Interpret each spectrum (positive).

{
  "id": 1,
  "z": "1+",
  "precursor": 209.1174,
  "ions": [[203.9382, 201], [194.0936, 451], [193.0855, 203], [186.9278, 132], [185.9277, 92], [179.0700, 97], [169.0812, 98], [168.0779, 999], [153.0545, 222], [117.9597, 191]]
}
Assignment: By mass alone: 153.0545 C8H9O3+. tR 262 s.

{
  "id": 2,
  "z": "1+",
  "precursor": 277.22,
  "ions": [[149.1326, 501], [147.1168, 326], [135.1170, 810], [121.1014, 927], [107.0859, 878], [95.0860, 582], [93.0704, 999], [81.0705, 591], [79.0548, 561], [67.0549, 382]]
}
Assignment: No confident match or formula. tR 272 s.

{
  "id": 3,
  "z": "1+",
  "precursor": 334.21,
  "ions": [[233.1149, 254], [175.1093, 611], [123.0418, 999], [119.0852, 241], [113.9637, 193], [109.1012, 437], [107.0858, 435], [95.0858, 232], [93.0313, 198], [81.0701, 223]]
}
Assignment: By mass alone: 119.0852 C9H11+, 109.1012 C8H13+, 107.0858 C8H11+, 95.0858 C7H11+, 81.0701 C6H9+. tR 275 s.

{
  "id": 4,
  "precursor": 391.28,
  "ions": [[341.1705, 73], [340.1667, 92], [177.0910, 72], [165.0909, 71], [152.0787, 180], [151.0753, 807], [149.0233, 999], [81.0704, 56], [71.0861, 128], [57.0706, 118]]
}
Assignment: By mass alone: 81.0704 C6H9+, 71.0861 C5H11+. tR 273 s.

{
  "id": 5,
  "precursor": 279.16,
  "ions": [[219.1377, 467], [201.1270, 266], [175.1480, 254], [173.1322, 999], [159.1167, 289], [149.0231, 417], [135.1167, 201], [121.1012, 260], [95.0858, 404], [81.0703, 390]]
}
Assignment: By mass alone: 173.1322 C13H17+, 159.1167 C12H15+, 149.0231 C8H5O3+, 95.0858 C7H11+, 81.0703 C6H9+. Often a marker: 149.0231 (phthalate); isomers are possible. tR 268 s.

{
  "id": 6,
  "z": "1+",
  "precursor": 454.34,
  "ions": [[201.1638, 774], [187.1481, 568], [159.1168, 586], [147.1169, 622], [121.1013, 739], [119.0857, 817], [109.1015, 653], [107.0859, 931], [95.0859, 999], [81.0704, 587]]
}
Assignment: The ion is C30H45O3+. The selected precursor is its M+1 isotope peak. (p = 0.97). tR 273 s.

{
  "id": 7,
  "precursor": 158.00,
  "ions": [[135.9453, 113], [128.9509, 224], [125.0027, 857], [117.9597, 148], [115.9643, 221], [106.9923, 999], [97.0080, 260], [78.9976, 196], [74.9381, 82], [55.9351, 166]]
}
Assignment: Likely inorganic or metal-containing ion. This scan alone may not settle the call. (p = 0.78). tR 272 s.

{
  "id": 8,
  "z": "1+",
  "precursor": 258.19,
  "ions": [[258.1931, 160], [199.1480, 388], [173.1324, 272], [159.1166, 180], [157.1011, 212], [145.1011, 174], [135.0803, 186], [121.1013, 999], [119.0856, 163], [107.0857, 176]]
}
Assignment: Unknown. tR 264 s.

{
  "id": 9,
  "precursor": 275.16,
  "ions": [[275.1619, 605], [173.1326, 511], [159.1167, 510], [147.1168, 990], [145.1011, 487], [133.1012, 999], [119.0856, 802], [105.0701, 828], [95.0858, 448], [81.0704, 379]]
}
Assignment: By mass alone: 147.1168 C11H15+, 119.0856 C9H11+, 95.0858 C7H11+, 81.0704 C6H9+. tR 263 s.

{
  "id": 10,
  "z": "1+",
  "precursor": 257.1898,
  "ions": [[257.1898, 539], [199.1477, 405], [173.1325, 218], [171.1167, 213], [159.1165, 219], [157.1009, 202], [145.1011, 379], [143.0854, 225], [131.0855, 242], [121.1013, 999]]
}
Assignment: By mass alone: 173.1325 C13H17+, 171.1167 C13H15+, 157.1009 C12H13+, 145.1011 C11H13+, 143.0854 C11H11+, 131.0855 C10H11+. tR 275 s.

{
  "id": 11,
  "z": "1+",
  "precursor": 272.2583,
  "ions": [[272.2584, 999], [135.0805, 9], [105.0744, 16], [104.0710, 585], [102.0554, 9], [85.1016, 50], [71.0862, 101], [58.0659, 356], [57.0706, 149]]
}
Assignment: By mass alone: 104.0710 C4H10NO2+, 85.1016 C6H13+. tR 271 s.

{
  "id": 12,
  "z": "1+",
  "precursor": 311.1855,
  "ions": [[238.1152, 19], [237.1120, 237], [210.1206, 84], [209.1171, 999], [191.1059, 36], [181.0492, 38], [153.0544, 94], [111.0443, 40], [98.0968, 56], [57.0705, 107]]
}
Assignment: By mass alone: 153.0544 C8H9O3+, 98.0968 C6H12N+. tR 269 s.

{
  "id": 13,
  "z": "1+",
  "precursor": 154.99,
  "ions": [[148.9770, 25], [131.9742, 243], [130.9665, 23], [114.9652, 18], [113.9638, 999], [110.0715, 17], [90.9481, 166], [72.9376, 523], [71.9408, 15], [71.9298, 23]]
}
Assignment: Likely inorganic or metal-containing ion. (p = 0.80). tR 263 s.

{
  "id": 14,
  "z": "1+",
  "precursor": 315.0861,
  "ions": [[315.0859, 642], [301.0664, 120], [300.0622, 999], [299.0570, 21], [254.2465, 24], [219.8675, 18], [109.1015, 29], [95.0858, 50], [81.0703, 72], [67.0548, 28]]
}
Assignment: By mass alone: 95.0858 C7H11+, 81.0703 C6H9+. tR 268 s.

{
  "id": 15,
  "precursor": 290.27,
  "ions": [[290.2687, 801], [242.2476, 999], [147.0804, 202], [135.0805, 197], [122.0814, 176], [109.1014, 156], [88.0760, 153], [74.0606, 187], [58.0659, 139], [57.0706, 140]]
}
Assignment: By mass alone: 122.0814 C4H12NO3+, 88.0760 C4H10NO+, 74.0606 C3H8NO+. tR 262 s.

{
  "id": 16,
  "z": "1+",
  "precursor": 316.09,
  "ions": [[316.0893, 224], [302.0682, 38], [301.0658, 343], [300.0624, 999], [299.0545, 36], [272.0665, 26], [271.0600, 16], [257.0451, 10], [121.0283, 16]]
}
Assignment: Ion formula probably C17H15O6+. The selected precursor is its M+1 isotope peak. (p = 0.61). tR 265 s.

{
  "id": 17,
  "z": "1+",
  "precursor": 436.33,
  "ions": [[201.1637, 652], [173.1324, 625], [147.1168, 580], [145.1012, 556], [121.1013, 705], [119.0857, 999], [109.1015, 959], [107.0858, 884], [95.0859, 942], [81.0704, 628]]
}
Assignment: Ion formula probably C30H43O2+. The selected precursor is its M+1 isotope peak. (p = 0.50). tR 273 s.

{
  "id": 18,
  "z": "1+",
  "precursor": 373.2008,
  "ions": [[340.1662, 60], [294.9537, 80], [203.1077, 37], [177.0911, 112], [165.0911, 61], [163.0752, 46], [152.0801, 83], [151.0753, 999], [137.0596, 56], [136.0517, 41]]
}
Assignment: Not annotated. tR 274 s.

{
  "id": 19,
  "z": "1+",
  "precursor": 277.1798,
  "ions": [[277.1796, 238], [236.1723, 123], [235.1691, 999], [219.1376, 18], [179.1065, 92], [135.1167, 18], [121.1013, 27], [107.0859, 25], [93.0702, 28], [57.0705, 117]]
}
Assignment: Not annotated. tR 262 s.

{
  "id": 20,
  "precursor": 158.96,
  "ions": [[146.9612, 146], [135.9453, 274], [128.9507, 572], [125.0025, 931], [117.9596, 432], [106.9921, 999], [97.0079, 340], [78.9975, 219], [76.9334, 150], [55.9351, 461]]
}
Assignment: Reads as calcium adduct ion (CaC4H2NO2Na+). (p = 0.69). tR 277 s.

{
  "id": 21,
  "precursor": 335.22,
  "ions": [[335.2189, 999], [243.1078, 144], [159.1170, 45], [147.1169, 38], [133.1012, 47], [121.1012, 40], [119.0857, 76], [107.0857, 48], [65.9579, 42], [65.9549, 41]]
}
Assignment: By mass alone: 159.1170 C12H15+, 147.1169 C11H15+, 119.0857 C9H11+, 107.0857 C8H11+. tR 273 s.

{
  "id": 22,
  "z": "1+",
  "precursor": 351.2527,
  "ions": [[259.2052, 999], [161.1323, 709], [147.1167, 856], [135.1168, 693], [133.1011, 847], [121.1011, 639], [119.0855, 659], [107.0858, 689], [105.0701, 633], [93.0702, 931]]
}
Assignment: By mass alone: 161.1323 C12H17+, 147.1167 C11H15+, 119.0855 C9H11+, 107.0858 C8H11+, 105.0701 C8H9+, 93.0702 C7H9+. tR 261 s.

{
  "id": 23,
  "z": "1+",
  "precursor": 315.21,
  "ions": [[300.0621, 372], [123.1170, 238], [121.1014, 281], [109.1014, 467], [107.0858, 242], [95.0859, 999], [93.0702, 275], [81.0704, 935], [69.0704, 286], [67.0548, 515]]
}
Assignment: By mass alone: 123.1170 C9H15+, 109.1014 C8H13+, 107.0858 C8H11+, 95.0859 C7H11+, 93.0702 C7H9+, 81.0704 C6H9+, 69.0704 C5H9+. tR 270 s.

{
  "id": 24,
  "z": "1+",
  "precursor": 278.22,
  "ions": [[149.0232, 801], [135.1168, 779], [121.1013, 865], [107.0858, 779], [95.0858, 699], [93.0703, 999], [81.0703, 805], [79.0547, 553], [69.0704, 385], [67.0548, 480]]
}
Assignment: By mass alone: 95.0858 C7H11+, 81.0703 C6H9+, 69.0704 C5H9+, 67.0548 C5H7+. tR 275 s.

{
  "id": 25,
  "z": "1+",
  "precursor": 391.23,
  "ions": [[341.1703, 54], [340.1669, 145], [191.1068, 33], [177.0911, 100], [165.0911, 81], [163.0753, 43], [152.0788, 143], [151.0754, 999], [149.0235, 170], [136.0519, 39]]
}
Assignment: No confident match or formula. tR 271 s.

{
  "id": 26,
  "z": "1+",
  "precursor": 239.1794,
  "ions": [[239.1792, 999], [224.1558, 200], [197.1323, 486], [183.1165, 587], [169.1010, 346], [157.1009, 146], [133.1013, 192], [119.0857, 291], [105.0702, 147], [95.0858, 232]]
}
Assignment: By mass alone: 169.1010 C13H13+, 157.1009 C12H13+, 119.0857 C9H11+, 105.0702 C8H9+, 95.0858 C7H11+. tR 265 s.

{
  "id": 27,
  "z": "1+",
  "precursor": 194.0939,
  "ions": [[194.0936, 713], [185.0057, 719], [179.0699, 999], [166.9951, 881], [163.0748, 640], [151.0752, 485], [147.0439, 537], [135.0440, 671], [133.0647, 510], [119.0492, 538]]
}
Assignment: Reads as calcium adduct ion (CaC5H18N2O3+). (p = 0.58). tR 263 s.

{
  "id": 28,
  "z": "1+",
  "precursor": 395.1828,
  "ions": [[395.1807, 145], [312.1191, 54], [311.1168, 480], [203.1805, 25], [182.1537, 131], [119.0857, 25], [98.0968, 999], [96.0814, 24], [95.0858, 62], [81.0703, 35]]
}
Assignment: By mass alone: 98.0968 C6H12N+, 95.0858 C7H11+. tR 274 s.

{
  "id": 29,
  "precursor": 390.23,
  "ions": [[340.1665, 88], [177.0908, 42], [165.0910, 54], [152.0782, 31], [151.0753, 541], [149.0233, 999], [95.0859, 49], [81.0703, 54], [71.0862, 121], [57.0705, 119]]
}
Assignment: By mass alone: 81.0703 C6H9+. tR 274 s.

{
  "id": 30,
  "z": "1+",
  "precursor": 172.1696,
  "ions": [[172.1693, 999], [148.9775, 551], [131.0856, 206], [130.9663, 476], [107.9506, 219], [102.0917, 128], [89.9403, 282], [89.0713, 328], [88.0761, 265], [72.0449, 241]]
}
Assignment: By mass alone: 102.0917 C5H12NO+, 88.0761 C4H10NO+, 72.0449 C3H6NO+. tR 264 s.

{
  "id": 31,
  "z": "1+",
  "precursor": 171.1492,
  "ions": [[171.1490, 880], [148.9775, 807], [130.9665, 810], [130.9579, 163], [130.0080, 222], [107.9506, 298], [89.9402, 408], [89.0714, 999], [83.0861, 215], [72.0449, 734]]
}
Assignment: By mass alone: 89.0714 C3H9N2O+, 83.0861 C6H11+, 72.0449 C3H6NO+. tR 265 s.

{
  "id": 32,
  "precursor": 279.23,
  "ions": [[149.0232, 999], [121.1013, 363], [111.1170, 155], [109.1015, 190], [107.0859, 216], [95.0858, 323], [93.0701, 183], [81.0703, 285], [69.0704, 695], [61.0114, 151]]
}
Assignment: By mass alone: 111.1170 C8H15+, 69.0704 C5H9+. tR 276 s.

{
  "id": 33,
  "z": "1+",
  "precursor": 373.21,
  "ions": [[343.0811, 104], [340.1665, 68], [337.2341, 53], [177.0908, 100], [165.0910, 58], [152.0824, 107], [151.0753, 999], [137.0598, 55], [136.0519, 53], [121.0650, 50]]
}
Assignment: By mass alone: 152.0824 C7H10N3O+, 137.0598 C8H9O2+. tR 270 s.

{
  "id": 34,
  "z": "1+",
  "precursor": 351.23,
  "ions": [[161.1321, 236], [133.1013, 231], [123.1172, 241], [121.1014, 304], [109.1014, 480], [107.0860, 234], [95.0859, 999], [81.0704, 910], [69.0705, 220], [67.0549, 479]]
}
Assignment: By mass alone: 123.1172 C9H15+, 109.1014 C8H13+, 107.0860 C8H11+, 95.0859 C7H11+, 81.0704 C6H9+. tR 269 s.

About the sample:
Organism: Euphorbiaceae
Mass spectrometer: Q-Exactive Plus
Preparation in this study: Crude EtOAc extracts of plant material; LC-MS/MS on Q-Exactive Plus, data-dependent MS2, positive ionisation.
Extract: ethyl acetate
Setting: New Caledonia
Material: plant crude extract
Method: Q-Exactive Plus, ddMS2, positive mode
Dataset: New Caledonian Euphorbiaceae part2
